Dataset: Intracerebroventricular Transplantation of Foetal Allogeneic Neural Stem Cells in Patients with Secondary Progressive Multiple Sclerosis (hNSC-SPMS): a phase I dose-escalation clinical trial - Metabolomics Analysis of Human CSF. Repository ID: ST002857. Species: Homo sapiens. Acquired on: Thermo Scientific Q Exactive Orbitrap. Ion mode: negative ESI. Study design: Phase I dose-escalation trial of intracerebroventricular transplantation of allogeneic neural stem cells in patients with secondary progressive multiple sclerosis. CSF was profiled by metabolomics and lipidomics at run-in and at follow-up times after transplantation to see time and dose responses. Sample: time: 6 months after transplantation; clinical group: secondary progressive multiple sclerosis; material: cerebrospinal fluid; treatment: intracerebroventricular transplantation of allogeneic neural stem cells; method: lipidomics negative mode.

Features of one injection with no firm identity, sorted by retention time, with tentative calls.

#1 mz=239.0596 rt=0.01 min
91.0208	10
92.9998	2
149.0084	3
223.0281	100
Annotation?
Candidate ion formulas, none certain: C8H15O6S- (score 0.23, explains 56%); C11H12ClN2O2- (score 0.18, explains 65%). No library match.

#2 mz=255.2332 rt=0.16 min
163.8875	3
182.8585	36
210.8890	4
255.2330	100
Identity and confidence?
The ion is C16H31O2-.

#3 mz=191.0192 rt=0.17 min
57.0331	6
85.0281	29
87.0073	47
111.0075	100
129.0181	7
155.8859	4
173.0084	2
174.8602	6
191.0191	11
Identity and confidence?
The ion is C6H7O7-. This scan alone may not settle the call.

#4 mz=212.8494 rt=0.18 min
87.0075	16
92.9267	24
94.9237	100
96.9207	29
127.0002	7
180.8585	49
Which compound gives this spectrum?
Likely inorganic or metal-containing ion.

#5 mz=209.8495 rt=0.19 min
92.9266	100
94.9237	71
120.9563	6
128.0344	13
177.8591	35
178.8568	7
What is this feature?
Likely inorganic or metal-containing ion. The spectrum may be mixed.

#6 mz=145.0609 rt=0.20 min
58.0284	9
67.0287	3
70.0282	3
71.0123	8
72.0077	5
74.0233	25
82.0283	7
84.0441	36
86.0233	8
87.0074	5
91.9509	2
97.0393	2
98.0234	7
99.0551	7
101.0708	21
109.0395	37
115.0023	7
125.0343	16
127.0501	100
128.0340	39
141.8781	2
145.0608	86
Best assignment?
Mass differences fit NH3 to 128.0340, H2O to 127.0501, 2 H2O to 109.0395, CO2 to 101.0708. No formula scored well. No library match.

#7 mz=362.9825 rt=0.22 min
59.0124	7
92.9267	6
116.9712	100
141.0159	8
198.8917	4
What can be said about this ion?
Reads as salt cluster ion (C8H12O8ClNa4-).

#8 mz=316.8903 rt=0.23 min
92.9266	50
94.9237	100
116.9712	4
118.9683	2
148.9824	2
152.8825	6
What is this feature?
Likely inorganic or metal-containing ion.

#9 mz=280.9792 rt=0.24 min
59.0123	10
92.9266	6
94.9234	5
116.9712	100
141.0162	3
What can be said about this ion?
Reads as salt cluster ion (C6H9O6ClNa3-).

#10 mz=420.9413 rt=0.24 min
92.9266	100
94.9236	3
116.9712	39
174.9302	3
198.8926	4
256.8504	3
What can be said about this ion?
Likely inorganic or metal-containing ion.

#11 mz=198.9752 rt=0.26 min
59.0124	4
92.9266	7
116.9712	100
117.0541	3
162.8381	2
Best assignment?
Likely inorganic or metal-containing ion.

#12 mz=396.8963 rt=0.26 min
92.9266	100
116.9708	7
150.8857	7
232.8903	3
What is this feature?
Likely inorganic or metal-containing ion.

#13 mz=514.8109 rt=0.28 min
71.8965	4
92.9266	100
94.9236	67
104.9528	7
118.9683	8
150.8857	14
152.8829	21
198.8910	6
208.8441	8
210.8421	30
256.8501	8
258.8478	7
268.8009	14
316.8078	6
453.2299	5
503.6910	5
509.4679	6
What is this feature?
Likely inorganic or metal-containing ion.

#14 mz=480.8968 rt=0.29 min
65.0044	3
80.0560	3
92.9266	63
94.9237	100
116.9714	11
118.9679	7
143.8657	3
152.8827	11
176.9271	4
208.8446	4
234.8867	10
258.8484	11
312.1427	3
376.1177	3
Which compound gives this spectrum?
Likely inorganic or metal-containing ion.

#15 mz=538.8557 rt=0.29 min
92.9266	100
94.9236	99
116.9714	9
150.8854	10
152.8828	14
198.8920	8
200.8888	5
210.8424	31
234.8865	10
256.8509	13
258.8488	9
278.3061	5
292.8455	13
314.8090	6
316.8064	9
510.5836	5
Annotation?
Likely inorganic or metal-containing ion.

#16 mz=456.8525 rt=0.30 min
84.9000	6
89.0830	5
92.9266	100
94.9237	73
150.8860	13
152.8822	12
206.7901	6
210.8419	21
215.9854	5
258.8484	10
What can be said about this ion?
Likely inorganic or metal-containing ion.

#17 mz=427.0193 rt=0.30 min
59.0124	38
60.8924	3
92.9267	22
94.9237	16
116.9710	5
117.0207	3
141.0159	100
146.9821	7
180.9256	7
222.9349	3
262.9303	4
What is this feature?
Reads as salt cluster ion (C10H16O11Na5-). This scan alone may not settle the call.

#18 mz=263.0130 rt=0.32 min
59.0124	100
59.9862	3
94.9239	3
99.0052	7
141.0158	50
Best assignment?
Reads as salt cluster ion (C6H10O7Na3-).

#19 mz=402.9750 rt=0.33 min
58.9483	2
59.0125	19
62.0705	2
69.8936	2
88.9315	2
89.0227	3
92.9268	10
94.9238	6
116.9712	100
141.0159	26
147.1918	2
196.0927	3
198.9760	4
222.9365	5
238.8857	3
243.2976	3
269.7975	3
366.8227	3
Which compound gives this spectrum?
Likely inorganic or metal-containing ion.

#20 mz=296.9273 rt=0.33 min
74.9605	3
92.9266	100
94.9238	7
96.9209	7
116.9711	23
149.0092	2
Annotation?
Likely inorganic or metal-containing ion.

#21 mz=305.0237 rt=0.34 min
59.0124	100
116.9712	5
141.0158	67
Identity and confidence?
Reads as salt cluster ion (C8H12O8Na3-). This scan alone may not settle the call.

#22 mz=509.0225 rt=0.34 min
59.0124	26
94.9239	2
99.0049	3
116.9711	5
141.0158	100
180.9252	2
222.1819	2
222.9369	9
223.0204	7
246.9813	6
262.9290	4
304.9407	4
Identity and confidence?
Reads as salt cluster ion (C12H19O13Na6-).
